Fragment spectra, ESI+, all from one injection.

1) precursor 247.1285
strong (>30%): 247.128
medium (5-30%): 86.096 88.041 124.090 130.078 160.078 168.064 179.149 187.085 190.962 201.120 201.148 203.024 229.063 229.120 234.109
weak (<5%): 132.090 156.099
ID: Ion formula C10H19N2O5+; adduct and structure open. This scan alone may not settle the call. RT 1.7 min.

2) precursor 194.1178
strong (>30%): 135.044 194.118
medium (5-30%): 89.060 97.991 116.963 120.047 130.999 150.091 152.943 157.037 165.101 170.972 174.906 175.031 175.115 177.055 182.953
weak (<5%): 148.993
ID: Mass differences fit C3H9N to 135.044. Assigned ions: 150.091 C9H12NO+, 135.044 C8H7O2+. C11H16NO2+; most likely C11H15NO2 as [M+H]+. No structure assigned. RT 1.7 min.

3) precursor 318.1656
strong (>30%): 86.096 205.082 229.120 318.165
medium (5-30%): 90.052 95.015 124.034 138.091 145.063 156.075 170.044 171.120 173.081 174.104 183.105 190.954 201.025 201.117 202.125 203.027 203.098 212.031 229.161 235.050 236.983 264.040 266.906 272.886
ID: C13H24N3O6+; most likely C13H23N3O6 as [M+H]+. No structure assigned. This scan alone may not settle the call. (p = 0.76). RT 1.7 min.
Possible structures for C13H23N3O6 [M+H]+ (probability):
Leu-Asp-Ala, CC(C)CC(N)C(=O)NC(CC(=O)O)C(=O)NC(C)C(=O)O (0.17)
Ile-Asp-Ala, CCC(C)C(N)C(=O)NC(CC(=O)O)C(=O)NC(C)C(=O)O (0.16)
Ile-Ala-Asp, CCC(C)C(N)C(=O)NC(C)C(=O)NC(CC(=O)O)C(=O)O (0.07)
something else (0.60)

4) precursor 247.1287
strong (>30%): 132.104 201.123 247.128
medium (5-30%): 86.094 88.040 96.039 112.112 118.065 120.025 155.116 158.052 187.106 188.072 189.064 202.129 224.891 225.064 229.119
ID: Mass differences fit CH2O2 to 201.123. C10H19N2O5+; most likely C10H18N2O5 as [M+H]+. No structure assigned. This scan alone may not settle the call. (p = 0.82). RT 1.8 min.
Possible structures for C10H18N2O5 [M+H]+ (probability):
Asp-Ile, CCC(C)C(NC(=O)C(N)CC(=O)O)C(=O)O (0.08)
beta-Aspartylleucine, CC(C)CC(NC(=O)CC(N)C(=O)O)C(=O)O (0.04)
Ile-Asp, CCC(C)C(N)C(=O)NC(CC(=O)O)C(=O)O (0.03)
something else (0.85)

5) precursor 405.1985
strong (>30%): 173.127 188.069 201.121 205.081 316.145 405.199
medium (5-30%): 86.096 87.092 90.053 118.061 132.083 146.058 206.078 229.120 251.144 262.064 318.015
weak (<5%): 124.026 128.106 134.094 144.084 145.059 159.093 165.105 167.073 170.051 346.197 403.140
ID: Ion formula probably C16H29N4O8+. This scan alone may not settle the call. (p = 0.77). RT 1.8 min.

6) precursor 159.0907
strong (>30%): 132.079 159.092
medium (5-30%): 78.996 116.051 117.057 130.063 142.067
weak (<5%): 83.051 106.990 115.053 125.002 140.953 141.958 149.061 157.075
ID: Mass differences fit HCN to 132.079. Ion formula probably C10H11N2+. This scan alone may not settle the call. RT 1.8 min.

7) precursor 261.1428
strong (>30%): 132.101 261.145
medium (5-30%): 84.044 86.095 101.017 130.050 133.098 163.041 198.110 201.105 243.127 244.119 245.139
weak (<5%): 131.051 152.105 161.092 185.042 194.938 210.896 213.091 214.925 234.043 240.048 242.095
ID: Mass differences fit C5H7NO3 to 132.101. Assigned ions: 244.119 C11H18NO5+, 132.101 C6H14NO2+, 84.044 C4H6NO+. [M+H]+ of C11H20N2O5; a weak lead is gamma-Glutamylleucine, CC(C)CC(NC(=O)CCC(N)C(=O)O)C(=O)O or something close to it. (p = 0.51). RT 1.8 min.
Possible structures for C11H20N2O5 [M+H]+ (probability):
gamma-Glutamylleucine, CC(C)CC(NC(=O)CCC(N)C(=O)O)C(=O)O (0.36)
gamma-Glu-Ile, CCC(C)C(NC(=O)CCC(N)C(=O)O)C(=O)O (0.25)
2-[[(4S)-4-amino-4-carboxybutanoyl]amino]hexanoic acid, CCCCC(NC(=O)CCC(N)C(=O)O)C(=O)O (0.07)
something else (0.32)

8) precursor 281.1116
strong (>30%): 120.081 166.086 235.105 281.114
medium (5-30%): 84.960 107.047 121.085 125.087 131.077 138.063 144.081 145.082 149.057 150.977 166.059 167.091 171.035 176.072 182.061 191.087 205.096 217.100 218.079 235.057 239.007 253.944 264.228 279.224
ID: Mass differences fit CH2O2 to 235.105. Assigned ions: 182.061 C12H8NO+, 166.086 C9H12NO2+, 149.057 C4H9N2O4+, 120.081 C8H10N+. C13H17N2O5+; most likely C13H16N2O5 as [M+H]+. No structure assigned. RT 1.9 min.

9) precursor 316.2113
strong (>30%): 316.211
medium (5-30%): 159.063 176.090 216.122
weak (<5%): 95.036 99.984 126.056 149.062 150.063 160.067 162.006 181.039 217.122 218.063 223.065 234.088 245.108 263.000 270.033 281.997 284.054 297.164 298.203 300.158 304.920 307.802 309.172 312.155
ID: Fragment formulas: 298.203 C16H28NO4+, 217.122 C14H17O2+, 216.122 C10H18NO4+, 176.090 C7H14NO4+, 126.056 C6H8NO2+. Ion formula probably C16H30NO5+. (p = 0.63). RT 1.9 min.
Possible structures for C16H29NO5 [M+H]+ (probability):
COC(=O)CCC(=O)OCCN1C(C)(C)CC(O)CC1(C)C (0.38)
C=C(CC(=O)OC)OOCCN1C(C)(C)CC(O)CC1(C)C (0.05)
something else (0.57)

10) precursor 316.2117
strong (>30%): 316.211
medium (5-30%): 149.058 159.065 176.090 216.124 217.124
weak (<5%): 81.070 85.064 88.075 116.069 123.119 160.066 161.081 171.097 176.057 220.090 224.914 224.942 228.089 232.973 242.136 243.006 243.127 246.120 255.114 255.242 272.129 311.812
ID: Assigned ions: 216.124 C10H18NO4+, 176.090 C7H14NO4+, 159.065 C7H11O4+, 149.058 C9H9O2+. Ion formula probably C16H30NO5+. (p = 0.79). RT 1.9 min.
Possible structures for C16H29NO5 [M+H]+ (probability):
COC(=O)CCC(=O)OCCN1C(C)(C)CC(O)CC1(C)C (0.14)
C=C(CC(=O)OC)OOCCN1C(C)(C)CC(O)CC1(C)C (0.13)
something else (0.73)

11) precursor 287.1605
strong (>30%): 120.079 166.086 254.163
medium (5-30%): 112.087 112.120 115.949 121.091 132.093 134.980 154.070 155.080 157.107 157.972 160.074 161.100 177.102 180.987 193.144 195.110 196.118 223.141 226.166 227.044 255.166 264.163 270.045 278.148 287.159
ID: Ranked ion formulas (unconfirmed): C13H23N2O5+ (58% of fragment height). RT 1.9 min.

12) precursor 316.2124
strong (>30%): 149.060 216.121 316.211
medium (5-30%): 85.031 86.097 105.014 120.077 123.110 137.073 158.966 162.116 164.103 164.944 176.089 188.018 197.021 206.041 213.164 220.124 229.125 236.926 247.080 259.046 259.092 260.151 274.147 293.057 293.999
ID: Mass differences fit C4H8 to 260.151. Ion formula probably C16H30NO5+. This scan alone may not settle the call. RT 1.9 min.

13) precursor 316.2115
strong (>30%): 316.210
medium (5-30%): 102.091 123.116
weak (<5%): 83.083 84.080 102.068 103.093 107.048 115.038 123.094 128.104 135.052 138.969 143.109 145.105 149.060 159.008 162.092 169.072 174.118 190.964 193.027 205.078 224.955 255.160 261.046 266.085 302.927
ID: Fragments: 123.116 C9H15+, 102.091 C5H12NO+. C16H30NO5+; most likely C16H29NO5 as [M+H]+. No structure assigned. (p = 0.82). RT 2.0 min.
Possible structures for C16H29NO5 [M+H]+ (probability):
COC(=O)CCC(=O)OCCN1C(C)(C)CC(O)CC1(C)C (0.20)
COC(=O)CCC(=O)OC1CC(C)(C)N(CCO)C(C)(C)C1 (in silico) (0.06)
something else (0.74)

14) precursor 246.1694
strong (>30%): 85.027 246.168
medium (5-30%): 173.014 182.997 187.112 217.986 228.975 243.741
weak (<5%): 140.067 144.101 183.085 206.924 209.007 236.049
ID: Assigned ions: 144.101 C7H14NO2+, 85.027 C4H5O2+. Ion formula probably C12H24NO4+. RT 2.0 min.

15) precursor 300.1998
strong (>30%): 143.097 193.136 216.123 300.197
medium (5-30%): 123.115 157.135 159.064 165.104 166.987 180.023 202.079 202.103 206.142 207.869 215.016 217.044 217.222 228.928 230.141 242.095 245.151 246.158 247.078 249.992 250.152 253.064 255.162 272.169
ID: Mass differences fit C2H4 to 272.169. Small ions: 157.135 C8H17N2O+. RT 2.0 min.

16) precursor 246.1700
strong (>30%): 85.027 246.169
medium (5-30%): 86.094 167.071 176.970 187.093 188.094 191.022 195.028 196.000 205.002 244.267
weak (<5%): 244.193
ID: Ion formula C12H24NO4+; adduct and structure open. RT 2.0 min.

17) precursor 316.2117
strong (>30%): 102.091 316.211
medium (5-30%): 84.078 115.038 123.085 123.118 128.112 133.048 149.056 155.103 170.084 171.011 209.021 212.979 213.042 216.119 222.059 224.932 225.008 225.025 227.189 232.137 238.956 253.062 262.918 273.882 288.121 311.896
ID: Ion formula probably C16H30NO5+. This scan alone may not settle the call. RT 2.0 min.

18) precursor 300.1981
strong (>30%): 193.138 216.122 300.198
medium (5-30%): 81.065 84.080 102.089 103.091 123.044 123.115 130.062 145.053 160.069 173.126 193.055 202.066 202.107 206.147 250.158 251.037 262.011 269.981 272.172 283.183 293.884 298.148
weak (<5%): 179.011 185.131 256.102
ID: Small ions: 84.080 C5H10N+. Often a marker: 84.080 (lysine or pipecolate immonium); isomers are possible. RT 2.0 min.

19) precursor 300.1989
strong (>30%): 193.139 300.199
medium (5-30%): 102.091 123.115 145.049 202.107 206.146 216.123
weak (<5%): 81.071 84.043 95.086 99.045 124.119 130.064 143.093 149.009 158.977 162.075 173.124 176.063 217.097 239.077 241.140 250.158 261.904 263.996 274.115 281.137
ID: Small ions: 95.086 C7H11+, 81.071 C6H9+. RT 2.0 min.

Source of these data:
Sample origin: Mus musculus
Mass spectrometer: maXis
Project: CalTech murine model autism study
